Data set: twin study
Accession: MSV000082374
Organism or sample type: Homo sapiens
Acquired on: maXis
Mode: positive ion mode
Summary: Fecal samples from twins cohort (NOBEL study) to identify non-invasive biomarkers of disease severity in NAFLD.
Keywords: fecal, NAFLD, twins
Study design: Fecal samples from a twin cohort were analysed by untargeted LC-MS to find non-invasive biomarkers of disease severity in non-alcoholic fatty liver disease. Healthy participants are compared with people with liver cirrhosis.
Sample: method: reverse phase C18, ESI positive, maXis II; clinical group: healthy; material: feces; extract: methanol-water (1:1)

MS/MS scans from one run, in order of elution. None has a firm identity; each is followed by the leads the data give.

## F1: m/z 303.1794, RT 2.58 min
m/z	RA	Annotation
105.0695	59	C8H9+
107.0847	36
115.0747	437	C6H11O2+
119.0848	145	C9H11+
133.0993	51
144.0980	48
158.1129	35
159.1157	294	C12H15+
160.1184	53
161.1332	53
163.1108	64	C11H15O+
175.1458	81
179.1101	57
185.1340	39
203.1422	1000	C14H19O+
204.1457	196
221.1528	352	C14H21O2+
222.1572	77
223.1619	38
231.1350	73
237.1481	47	C14H21O3+
239.1669	58
249.1490	77	C15H21O3+
267.1580	68	C15H23O4+
284.1157	50
286.1276	32
-> C15H27O6+; most likely C15H26O6 as [M+H]+. No structure assigned.

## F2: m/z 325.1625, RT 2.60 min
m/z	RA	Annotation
85.0665	85
86.0982	100
95.0435	79
99.0821	85
107.0483	79	C7H7O+
126.0912	202
133.0324	88
145.1006	124	C11H13+
160.0746	82
164.0443	76
167.1323	85
169.1015	88	C13H13+
174.0783	82
189.1375	85
199.1231	91
211.0604	88
245.1059	94
255.1087	85
262.1103	100
263.1605	1000	C14H24NaO3+
264.1438	88
264.1626	97
265.1062	121
281.1172	82
294.1102	127
295.8183	109
307.1555	323
308.1535	139
-> Best ion formula, uncertain: C15H26NaO6+. Another ion of the same compound would help confirm this.

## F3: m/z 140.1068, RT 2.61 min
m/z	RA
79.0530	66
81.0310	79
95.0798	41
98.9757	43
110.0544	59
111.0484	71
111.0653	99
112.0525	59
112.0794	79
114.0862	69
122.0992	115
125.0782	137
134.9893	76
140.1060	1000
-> Best ion formula, uncertain: C8H14NO+.

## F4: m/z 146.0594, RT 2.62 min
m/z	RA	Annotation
91.0533	126	C7H7+
117.0577	66	C8H7N+•
118.0639	650	C8H8N+
119.0668	46
146.0593	1000	C9H8NO+ (precursor)
-> Best ion formula, uncertain: C9H8NO+. This scan alone may not settle the call.

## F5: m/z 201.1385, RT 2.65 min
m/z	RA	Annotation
86.0966	13	C5H12N+
117.0605	16
118.0682	27
119.0624	17
129.0414	14
137.1286	9
138.9623	9
145.0739	12
147.1008	16
156.1036	10
157.0736	22
157.1258	11
158.0829	159	C10H10N2+•
172.1687	14
174.0260	10
182.1137	10
185.0572	7
192.0842	15
195.9664	11
201.1377	1000	C13H17N2+ (precursor)
-> Best ion formula, uncertain: C13H17N2+.
Structure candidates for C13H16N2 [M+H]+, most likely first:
  2-(2-methylpropyl)-5-phenyl-1H-imidazole, CC(C)Cc1ncc(-c2ccccc2)[nH]1, p=6%
  2-butan-2-yl-5-phenyl-1H-imidazole, CCC(C)c1ncc(-c2ccccc2)[nH]1, p=6%
  CCCCc1ccnn1-c1ccccc1 (in silico), p=5%
  none of these, p=83%

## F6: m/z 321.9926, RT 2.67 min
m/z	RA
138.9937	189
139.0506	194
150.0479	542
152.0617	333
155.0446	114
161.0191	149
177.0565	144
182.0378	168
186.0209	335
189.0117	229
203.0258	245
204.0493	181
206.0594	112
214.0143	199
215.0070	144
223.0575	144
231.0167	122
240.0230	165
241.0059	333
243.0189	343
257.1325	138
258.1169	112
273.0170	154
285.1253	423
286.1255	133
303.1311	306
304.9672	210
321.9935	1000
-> Best ion formula, uncertain: C14H9ClNO4S+.

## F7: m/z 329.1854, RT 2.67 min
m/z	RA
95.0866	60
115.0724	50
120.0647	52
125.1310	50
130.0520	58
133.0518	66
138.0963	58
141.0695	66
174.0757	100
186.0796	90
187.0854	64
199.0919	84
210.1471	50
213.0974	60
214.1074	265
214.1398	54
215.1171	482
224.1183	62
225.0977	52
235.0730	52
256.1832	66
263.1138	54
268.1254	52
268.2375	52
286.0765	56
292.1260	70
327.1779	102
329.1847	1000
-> Best ion formula, uncertain: C19H25N2O3+.

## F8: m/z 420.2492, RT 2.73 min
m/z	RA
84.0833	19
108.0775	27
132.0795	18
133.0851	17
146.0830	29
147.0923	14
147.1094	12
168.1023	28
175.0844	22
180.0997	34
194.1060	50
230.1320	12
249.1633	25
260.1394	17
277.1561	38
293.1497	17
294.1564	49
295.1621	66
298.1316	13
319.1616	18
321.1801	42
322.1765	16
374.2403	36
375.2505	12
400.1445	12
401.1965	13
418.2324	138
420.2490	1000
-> Best ion formula, uncertain: C22H34N3O5+. This scan alone may not settle the call.

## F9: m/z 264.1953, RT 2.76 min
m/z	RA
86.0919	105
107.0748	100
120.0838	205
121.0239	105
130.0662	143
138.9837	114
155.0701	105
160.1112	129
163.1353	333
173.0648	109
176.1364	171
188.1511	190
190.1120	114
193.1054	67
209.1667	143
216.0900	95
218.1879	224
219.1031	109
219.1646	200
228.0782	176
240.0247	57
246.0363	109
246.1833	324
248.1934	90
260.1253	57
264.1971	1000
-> Neutral losses: H2O to 246.1833. By mass alone: 160.1112 C11H14N+.

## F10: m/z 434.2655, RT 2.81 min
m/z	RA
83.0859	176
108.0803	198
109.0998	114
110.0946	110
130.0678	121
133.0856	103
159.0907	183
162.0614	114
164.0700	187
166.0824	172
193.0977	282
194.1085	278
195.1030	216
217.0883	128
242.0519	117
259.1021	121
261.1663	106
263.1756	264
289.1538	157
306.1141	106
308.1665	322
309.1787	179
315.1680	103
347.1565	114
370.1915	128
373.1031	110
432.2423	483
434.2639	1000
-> Best ion formula, uncertain: C23H36N3O5+. This scan alone may not settle the call.

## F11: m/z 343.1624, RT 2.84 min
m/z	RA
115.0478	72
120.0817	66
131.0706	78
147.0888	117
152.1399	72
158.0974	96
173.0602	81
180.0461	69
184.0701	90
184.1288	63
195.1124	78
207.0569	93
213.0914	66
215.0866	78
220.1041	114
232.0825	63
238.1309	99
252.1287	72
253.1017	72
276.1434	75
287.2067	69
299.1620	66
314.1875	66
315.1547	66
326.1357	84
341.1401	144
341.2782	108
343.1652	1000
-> Neutral losses: NH3 to 326.1357. By mass alone: 131.0706 C6H11O3+.

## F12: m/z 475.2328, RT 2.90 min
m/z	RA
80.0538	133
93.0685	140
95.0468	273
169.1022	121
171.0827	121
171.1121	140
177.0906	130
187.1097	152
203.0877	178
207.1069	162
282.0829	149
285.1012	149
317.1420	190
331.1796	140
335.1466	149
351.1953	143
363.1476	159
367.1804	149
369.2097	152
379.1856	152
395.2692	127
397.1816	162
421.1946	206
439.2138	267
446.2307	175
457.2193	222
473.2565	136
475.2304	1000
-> The ion is C26H35O8+. This scan alone may not settle the call. Much of the strong signal is not assigned to this ion.

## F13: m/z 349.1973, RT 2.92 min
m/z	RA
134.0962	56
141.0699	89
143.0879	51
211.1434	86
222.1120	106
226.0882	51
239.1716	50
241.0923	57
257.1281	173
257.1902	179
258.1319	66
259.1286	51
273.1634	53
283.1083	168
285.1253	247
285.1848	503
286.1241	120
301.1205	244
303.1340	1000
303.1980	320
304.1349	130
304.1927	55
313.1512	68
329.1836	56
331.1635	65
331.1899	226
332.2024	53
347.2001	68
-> By mass alone: 141.0699 C11H9+, 134.0962 C9H12N+.

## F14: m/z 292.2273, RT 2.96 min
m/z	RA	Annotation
86.0941	10
119.0709	15
120.0807	62	C8H10N+
121.0928	19
128.0252	11
133.0871	10
134.0989	9
158.0343	9
160.1107	16	C11H14N+
163.1374	24
174.0614	8
176.1428	28	C12H18N+
179.0619	9
186.1426	10
190.1592	17	C13H20N+
225.0412	8
227.1427	9
232.2093	11
234.1158	9
241.0376	10
246.2246	26
274.2160	166	C18H28NO+
275.1857	10
275.2166	20
282.1607	10
286.7678	10
290.1697	11
292.2275	1000	C18H30NO2+ (precursor)
-> C18H30NO2+; most likely C18H29NO2 as [M+H]+. No structure assigned.

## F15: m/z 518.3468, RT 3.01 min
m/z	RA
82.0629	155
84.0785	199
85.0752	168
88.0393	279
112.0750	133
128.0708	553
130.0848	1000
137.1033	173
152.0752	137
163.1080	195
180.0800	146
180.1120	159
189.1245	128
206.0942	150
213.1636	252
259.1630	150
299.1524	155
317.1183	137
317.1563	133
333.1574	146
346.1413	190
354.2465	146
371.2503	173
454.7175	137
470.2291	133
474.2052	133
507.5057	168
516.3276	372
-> Best ion formula, uncertain: C30H48NO6+. This scan alone may not settle the call.

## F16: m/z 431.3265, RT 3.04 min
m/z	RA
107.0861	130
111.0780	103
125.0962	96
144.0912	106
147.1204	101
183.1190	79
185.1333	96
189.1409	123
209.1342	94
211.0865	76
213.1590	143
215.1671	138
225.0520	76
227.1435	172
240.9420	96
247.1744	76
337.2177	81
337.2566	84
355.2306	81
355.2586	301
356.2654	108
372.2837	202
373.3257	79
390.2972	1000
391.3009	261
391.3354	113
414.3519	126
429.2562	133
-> Best ion formula, uncertain: C26H43N2O3+.

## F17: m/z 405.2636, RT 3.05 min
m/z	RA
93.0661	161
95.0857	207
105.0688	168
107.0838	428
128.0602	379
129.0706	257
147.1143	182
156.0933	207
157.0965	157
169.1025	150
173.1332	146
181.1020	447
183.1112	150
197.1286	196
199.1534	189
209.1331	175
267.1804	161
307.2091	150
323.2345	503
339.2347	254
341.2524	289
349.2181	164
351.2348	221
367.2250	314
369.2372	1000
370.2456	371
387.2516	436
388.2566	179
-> C24H37O5+; most likely C24H36O5 as [M+H]+. No structure assigned.

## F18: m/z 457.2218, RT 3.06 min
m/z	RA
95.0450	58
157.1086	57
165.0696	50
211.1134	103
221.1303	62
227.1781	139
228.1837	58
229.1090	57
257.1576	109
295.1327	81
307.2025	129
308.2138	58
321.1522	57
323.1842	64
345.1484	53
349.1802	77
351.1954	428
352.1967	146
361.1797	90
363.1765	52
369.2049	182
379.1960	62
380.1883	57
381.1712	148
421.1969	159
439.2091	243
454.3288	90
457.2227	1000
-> C26H33O7+; most likely C26H32O7 as [M+H]+. No structure assigned.

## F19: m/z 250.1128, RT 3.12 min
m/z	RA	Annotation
134.0452	19	C5H4N5+
135.0454	9
135.0754	10
152.0535	10
165.0197	10
167.0268	9
182.0491	254	C6H8N5S+
183.0503	14
184.0461	26
194.0529	31
204.0768	17
205.1236	10
206.0890	18
208.0087	10
214.0878	14
218.0778	8
221.1637	10
222.9129	11
231.1800	11
235.1305	10
237.2343	9
240.0796	11
248.1590	8
250.1124	1000	C11H16N5S+ (precursor)
-> C11H16N5S+; most likely C11H15N5S as [M+H]+. No structure assigned. This scan alone may not settle the call.
Structure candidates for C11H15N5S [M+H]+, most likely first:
  N-(3-methylbut-2-enyl)-2-methylsulfanyl-7H-purin-6-amine, CSc1nc(NCC=C(C)C)c2[nH]cnc2n1, p=49%
  none of these, p=51%
